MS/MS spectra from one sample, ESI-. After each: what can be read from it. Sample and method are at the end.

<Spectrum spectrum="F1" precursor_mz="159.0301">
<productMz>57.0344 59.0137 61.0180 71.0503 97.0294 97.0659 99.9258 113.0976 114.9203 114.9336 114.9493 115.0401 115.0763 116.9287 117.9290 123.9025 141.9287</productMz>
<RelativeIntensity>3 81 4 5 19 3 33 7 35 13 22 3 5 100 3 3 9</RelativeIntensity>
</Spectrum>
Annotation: Composition C6H7O5-; not identified further. Much of the strong signal is not assigned to this ion. The spectrum may be mixed. Elutes at 410 s. CE 40.

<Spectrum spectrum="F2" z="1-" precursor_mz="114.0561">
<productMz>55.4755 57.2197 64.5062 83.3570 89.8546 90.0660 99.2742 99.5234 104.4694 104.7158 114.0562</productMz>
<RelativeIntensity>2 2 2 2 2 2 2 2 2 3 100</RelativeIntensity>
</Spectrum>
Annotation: Composition C5H8NO2-; not identified further. A better scan would help confirm this. Elutes at 411 s. CE 40.

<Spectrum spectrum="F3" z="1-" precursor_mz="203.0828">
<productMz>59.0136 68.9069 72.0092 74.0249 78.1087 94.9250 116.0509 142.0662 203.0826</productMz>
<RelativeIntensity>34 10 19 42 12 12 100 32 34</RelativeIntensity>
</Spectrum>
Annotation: [M-H]- of C11H12N2O2, probably Tryptophan, NC(Cc1c[nH]c2ccccc12)C(=O)O. Likely class: Indoles and derivatives. Estimated probability 0.89. The spectrum may be mixed. Elutes at 440 s. CE 40.
Ranked candidates for C11H12N2O2 [M-H]-: 0.89 Tryptophan, NC(Cc1c[nH]c2ccccc12)C(=O)O | 0.11 something else
Annotated peaks: 203.0826: precursor | 142.0662: C10H8N- (CH3NO2 lost) | 116.0509: C8H6N- from *c1c[nH]c2ccccc12 | 74.0249: C2H4NO2- glycinate | 72.0092: C2H2NO2- | 59.0136: C2H3O2- acetate or sugar cross-ring ion

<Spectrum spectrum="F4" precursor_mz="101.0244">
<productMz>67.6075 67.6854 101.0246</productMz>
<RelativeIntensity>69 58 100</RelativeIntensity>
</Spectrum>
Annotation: Composition C4H5O3-; not identified further. A better scan would help confirm this. Elutes at 445 s. CE 40.

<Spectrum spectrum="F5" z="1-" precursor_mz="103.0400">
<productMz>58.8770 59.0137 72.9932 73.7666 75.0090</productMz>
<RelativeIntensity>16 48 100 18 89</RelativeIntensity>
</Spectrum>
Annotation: Composition C4H7O3-; not identified further. Estimated probability 1.00. Elutes at 450 s. CE 40.
Annotated peaks: 75.0090: C2H3O3- (C2H4 lost) | 72.9932: C2HO3- (C2H6 lost) | 59.0137: C2H3O2- (C2H4O lost)

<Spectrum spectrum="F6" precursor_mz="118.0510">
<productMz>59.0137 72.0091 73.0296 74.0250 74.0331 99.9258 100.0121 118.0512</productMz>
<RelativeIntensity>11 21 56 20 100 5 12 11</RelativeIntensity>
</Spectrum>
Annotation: Ion C4H8NO3-, likely [M-H]- of C4H9NO3; structure open. The spectrum may be mixed. Elutes at 460 s. CE 40.

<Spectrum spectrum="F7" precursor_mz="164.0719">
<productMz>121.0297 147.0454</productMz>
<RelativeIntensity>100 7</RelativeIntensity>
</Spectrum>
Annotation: Tentatively Phenylalanine, NC(Cc1ccccc1)C(=O)O (C9H11NO2, [M-H]-). Estimated probability 0.70. The spectrum may be mixed. Elutes at 478 s. CE 40.
Ranked candidates for C9H11NO2 [M-H]-: 0.70 Phenylalanine, NC(Cc1ccccc1)C(=O)O | 0.30 something else
Annotated peaks: 147.0454: C9H7O2- (NH3 lost) | 121.0297: C7H5O2- (C2H5N lost)

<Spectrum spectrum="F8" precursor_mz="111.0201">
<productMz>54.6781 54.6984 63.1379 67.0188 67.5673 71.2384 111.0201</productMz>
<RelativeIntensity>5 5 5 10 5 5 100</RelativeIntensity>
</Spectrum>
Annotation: Best ion formula, uncertain: C4H3N2O2-. A better scan would help confirm this. The spectrum may be mixed. Elutes at 485 s. CE 40.

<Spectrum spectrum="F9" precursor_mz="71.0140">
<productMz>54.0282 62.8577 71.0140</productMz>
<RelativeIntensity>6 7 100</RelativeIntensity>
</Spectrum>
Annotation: Composition C3H3O2-; not identified further. This ion alone may not settle the call. Elutes at 494 s. CE 40.

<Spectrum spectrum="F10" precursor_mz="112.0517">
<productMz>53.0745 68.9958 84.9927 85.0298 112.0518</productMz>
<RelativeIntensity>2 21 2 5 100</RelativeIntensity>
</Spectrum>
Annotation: Best ion formula, uncertain: C4H6N3O-. Elutes at 496 s. CE 40.

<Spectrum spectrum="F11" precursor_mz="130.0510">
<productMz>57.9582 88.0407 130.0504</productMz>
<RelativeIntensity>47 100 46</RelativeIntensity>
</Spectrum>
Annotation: Composition C5H8NO3-; not identified further. Likely class: Carboxylic acids and derivatives. A better scan would help confirm this. Estimated probability 0.98. The spectrum may be mixed. Elutes at 506 s. CE 40.
Annotated peaks: 130.0504: precursor | 88.0407: C3H6NO2- (C2H2O lost)

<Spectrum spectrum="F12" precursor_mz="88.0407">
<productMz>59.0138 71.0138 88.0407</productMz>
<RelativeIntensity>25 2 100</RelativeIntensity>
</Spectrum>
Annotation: Tentatively beta-Alanine, NCCC(=O)O (C3H7NO2, [M-H]-). Estimated probability 0.58. Elutes at 512 s. CE 40.
Ranked candidates for C3H7NO2 [M-H]-: 0.58 beta-Alanine, NCCC(=O)O | 0.03 3-aminoprop-1-ene-1,2-diol, NCC(O)=CO | 0.39 something else
Annotated peaks: 88.0407: precursor | 71.0138: C3H3O2- (NH3 lost) | 59.0138: C2H3O2- (CH3N lost)

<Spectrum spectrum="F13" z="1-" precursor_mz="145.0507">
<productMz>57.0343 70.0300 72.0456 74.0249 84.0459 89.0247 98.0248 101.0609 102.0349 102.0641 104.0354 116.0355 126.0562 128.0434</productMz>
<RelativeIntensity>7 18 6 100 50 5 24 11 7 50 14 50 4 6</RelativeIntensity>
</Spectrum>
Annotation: Composition C6H9O4-; not identified further. Much of the strong signal is not assigned to this ion. Elutes at 514 s. CE 40.

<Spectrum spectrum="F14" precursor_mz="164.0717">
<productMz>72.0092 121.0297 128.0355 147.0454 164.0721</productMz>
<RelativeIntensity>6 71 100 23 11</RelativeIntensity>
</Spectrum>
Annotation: Composition C9H10NO2-; not identified further. The spectrum may be mixed. Elutes at 526 s. CE 40.

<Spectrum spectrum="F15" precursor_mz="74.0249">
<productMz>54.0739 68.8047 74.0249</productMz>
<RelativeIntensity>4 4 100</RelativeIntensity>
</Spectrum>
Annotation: Composition C2H4NO2-; not identified further. May be an in-source fragment. Elutes at 541 s. CE 40.

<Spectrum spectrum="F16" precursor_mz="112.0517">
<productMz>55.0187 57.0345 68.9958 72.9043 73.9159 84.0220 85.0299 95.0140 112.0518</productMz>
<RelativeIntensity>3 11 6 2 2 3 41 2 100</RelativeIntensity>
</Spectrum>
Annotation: Ion C4H6N3O-, likely [M-H]- of C4H7N3O; structure open. Elutes at 543 s. CE 40.

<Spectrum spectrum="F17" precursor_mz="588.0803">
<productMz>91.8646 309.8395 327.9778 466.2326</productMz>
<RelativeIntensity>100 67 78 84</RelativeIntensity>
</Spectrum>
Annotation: Reads as inorganic or metal-containing ion. Estimated probability 0.65. Elutes at 584 s. CE 40.

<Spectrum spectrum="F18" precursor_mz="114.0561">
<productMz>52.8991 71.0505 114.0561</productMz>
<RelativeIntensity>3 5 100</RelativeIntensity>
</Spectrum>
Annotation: Composition C5H8NO2-; not identified further. A better scan would help confirm this. Estimated probability 0.94. Elutes at 586 s. CE 40.
Annotated peaks: 114.0561: precursor | 71.0505: C4H7O- (HNCO lost)

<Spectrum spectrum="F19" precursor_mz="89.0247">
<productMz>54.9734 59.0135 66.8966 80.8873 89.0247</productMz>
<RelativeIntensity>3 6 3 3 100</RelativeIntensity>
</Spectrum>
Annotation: Ion C3H5O3-, likely [M-H]- of C3H6O3; structure open. Elutes at 592 s. CE 40.

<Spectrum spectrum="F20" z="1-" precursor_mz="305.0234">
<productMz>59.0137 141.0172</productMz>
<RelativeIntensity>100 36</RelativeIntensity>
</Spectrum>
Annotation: Likely salt cluster ion: C8H12O8Na3-. Estimated probability 0.97. Elutes at 595 s. CE 40.

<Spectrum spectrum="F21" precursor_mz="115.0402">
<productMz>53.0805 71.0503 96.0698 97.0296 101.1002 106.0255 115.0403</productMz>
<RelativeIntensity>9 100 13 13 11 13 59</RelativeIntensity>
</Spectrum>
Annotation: Tentatively Levulinic acid, CC(=O)CCC(=O)O (C5H8O3, [M-H]-). Estimated probability 0.53. Elutes at 602 s. CE 40.
Ranked candidates for C5H8O3 [M-H]-: 0.53 Levulinic acid, CC(=O)CCC(=O)O | 0.11 5-oxopentanoate, O=CCCCC(=O)O | 0.36 something else
Annotated peaks: 115.0403: precursor | 97.0296: C5H5O2- (H2O lost) | 71.0503: C4H7O- (CO2 lost)

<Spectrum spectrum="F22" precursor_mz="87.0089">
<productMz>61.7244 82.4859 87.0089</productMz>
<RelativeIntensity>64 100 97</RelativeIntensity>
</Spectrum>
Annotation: Best ion formula, uncertain: C3H3O3-. May be an in-source fragment. Elutes at 604 s. CE 40.

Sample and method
Species: Mus musculus
Instrument: Thermo Q Exactive Plus Orbitrap
Study design: Bone marrow-derived macrophages from wild-type and ApoE-knockout mice were profiled by HILIC LC-MS metabolomics to test how ApoE affects mitochondrial and central carbon metabolism. Wild-type cells were also stimulated with IL-4.
Treatment: untreated
Genotype: ApoE knockout
Material: bone marrow-derived macrophages
Run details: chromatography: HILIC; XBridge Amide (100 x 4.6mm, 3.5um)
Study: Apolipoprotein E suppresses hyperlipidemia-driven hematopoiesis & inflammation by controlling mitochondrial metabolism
